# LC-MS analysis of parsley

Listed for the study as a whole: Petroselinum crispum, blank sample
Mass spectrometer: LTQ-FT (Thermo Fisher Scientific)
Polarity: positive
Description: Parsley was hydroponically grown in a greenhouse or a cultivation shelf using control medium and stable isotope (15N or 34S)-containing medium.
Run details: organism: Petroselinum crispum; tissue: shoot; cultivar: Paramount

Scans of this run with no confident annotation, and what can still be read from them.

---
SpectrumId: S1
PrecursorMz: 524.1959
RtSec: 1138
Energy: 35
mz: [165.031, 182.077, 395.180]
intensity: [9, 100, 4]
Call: Formula: undetermined. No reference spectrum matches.

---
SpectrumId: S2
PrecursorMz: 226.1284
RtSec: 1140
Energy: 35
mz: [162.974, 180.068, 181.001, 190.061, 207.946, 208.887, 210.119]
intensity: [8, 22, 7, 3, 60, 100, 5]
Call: Ion formula probably C8H20NO6+. This ion alone may not settle the call. Much of the strong signal is not assigned to this ion.

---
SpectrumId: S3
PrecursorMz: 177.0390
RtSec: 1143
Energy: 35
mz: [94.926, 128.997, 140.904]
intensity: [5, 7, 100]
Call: Composition C6H9O6+; not identified further. This scan alone may not settle the call. Much of the strong signal is not assigned to this ion. The spectrum may be mixed.

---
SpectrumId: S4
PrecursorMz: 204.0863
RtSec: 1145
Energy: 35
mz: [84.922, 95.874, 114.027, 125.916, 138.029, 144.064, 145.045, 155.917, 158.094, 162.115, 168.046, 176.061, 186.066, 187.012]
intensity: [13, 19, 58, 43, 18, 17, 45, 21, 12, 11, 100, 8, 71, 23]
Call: Composition C8H14NO5+; not identified further. This scan alone may not settle the call. Much of the strong signal is not assigned to this ion.

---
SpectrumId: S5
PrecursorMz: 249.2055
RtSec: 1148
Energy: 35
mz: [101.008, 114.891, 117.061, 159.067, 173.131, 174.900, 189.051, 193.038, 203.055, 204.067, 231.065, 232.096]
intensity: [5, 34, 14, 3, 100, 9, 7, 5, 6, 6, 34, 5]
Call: Ion formula probably C13H29O4+. This scan alone may not settle the call. Much of the strong signal is not assigned to this ion.

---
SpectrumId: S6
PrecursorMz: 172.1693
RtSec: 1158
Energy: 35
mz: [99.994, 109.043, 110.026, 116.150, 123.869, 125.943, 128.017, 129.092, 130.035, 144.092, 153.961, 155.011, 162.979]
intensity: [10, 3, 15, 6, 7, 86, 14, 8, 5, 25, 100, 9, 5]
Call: Ion formula probably C10H22NO+. Much of the strong signal is not assigned to this ion. The spectrum may be mixed.

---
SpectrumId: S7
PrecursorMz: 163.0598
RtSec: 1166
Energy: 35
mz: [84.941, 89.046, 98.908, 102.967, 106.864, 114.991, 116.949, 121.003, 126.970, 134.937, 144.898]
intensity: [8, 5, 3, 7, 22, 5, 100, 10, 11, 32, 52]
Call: Ion formula probably C6H11O5+. This scan alone may not settle the call. Much of the strong signal is not assigned to this ion. The spectrum may be mixed.

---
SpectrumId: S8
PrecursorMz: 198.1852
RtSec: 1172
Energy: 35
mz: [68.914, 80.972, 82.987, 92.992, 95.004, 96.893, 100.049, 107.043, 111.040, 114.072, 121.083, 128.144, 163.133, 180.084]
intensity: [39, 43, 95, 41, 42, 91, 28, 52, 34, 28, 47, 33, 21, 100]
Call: Ion formula probably C12H24NO+. Much of the strong signal is not assigned to this ion. The spectrum may be mixed.

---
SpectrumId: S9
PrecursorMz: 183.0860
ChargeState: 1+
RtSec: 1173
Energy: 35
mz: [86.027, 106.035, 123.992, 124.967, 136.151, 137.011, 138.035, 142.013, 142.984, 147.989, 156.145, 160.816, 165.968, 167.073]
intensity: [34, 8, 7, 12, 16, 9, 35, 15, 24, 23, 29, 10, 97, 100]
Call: Formula: undetermined. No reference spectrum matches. The spectrum may be mixed.

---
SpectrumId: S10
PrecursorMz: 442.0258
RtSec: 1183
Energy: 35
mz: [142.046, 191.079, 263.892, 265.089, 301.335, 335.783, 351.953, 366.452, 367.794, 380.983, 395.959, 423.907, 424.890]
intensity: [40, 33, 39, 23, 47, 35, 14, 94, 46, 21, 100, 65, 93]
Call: Reads as inorganic or metal-containing ion. The spectrum may be mixed.

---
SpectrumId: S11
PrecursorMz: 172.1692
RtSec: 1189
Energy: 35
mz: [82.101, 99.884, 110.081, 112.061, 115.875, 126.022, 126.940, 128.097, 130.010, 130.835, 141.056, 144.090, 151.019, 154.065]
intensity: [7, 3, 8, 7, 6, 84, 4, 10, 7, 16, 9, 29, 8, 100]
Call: Ion formula probably C10H22NO+. Much of the strong signal is not assigned to this ion. The spectrum may be mixed.

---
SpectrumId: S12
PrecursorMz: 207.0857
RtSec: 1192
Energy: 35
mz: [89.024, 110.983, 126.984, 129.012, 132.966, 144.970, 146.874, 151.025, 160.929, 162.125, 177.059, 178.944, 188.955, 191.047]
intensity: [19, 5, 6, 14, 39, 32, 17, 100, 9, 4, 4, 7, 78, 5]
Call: Ion formula probably C8H15O6+. This scan alone may not settle the call. Much of the strong signal is not assigned to this ion. The spectrum may be mixed.

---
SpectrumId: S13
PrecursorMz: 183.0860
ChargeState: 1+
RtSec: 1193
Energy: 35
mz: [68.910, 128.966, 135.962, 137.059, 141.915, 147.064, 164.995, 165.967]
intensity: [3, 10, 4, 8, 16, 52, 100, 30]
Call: Ion formula probably C6H15O6+. Much of the strong signal is not assigned to this ion. The spectrum may be mixed.

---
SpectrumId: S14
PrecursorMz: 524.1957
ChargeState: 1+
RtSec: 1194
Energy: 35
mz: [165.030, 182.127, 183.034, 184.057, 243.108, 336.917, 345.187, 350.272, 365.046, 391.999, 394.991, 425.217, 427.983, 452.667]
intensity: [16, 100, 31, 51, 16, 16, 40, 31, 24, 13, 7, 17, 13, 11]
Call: Formula: undetermined. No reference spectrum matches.

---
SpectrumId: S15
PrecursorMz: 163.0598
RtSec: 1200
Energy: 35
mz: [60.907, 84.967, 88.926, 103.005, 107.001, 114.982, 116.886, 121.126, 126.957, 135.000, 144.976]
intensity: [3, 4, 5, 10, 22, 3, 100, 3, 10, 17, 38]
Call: Ion formula probably C6H11O5+. Possibly formed in the source. Much of the strong signal is not assigned to this ion.

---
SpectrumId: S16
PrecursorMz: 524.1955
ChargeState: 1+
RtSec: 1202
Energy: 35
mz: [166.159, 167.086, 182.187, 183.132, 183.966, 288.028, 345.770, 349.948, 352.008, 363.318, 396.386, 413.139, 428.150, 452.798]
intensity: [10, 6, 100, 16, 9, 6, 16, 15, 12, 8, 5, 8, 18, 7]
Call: Formula: undetermined. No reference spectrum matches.

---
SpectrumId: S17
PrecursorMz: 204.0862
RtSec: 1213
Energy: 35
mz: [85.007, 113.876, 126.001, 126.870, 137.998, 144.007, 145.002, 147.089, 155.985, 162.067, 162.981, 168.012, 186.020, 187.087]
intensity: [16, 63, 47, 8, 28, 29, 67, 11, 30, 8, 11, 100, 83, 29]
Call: Composition C8H14NO5+; not identified further. This scan alone may not settle the call. Much of the strong signal is not assigned to this ion.

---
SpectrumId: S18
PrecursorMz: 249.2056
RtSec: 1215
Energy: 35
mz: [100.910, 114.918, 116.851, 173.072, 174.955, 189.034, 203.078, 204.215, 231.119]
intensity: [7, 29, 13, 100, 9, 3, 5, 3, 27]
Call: Composition C13H29O4+; not identified further. This scan alone may not settle the call. Much of the strong signal is not assigned to this ion. The spectrum may be mixed.

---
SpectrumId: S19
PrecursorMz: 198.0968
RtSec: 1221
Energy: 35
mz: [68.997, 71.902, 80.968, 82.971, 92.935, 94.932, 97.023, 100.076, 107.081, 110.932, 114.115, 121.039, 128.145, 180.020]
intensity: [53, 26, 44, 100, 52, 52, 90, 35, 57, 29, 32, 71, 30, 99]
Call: Formula: undetermined. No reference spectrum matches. The spectrum may be mixed.

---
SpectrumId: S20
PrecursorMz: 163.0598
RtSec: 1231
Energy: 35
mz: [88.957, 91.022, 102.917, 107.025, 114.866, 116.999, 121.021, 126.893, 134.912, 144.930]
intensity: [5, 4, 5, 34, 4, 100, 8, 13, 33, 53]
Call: Ion formula probably C6H11O5+. This ion alone may not settle the call. Much of the strong signal is not assigned to this ion.

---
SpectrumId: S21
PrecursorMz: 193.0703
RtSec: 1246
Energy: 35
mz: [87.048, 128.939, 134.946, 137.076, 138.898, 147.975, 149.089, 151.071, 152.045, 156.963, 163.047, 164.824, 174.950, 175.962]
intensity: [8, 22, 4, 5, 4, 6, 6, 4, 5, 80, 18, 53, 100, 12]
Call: Ion formula probably C7H13O6+. This scan alone may not settle the call. Much of the strong signal is not assigned to this ion.

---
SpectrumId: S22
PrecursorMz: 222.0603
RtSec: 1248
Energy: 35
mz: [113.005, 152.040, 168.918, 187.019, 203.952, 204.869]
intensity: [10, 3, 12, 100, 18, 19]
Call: Ion formula probably C7H12NO7+. This scan alone may not settle the call. The spectrum may be mixed.

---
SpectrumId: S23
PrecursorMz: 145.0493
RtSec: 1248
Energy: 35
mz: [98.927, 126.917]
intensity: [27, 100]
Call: Ion formula probably C6H9O4+. Much of the strong signal is not assigned to this ion.

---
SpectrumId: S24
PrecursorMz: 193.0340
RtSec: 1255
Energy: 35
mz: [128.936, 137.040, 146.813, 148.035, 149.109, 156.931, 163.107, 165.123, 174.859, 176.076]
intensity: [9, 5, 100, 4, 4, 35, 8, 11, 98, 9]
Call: Ion formula probably C6H9O7+. This ion alone may not settle the call. Much of the strong signal is not assigned to this ion. The spectrum may be mixed.

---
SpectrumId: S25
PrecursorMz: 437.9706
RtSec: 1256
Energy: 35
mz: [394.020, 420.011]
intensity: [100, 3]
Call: Reads as inorganic or metal-containing ion. This scan alone may not settle the call.

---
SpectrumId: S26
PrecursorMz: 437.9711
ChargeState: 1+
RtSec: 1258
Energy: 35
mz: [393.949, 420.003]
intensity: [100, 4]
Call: Reads as inorganic or metal-containing ion.

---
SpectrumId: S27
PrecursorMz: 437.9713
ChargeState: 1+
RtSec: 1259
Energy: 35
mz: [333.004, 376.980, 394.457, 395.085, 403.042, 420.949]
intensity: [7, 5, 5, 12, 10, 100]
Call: Reads as inorganic or metal-containing ion. This scan alone may not settle the call.

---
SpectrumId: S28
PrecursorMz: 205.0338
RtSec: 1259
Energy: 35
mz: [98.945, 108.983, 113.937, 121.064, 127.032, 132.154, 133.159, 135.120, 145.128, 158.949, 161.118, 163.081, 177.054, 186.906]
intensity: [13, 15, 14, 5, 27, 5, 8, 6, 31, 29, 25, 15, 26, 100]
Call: Ion formula probably C7H9O7+. This ion alone may not settle the call. Much of the strong signal is not assigned to this ion.

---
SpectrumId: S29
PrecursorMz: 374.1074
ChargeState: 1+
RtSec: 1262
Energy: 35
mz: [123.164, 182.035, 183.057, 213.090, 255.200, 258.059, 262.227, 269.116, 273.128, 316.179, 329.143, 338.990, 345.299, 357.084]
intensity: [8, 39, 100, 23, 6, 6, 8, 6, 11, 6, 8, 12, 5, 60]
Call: Tentative formulas, best first: C19H21ClN3OS+, score 0.25; C12H22N3NaO7P+, score 0.11. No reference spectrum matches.
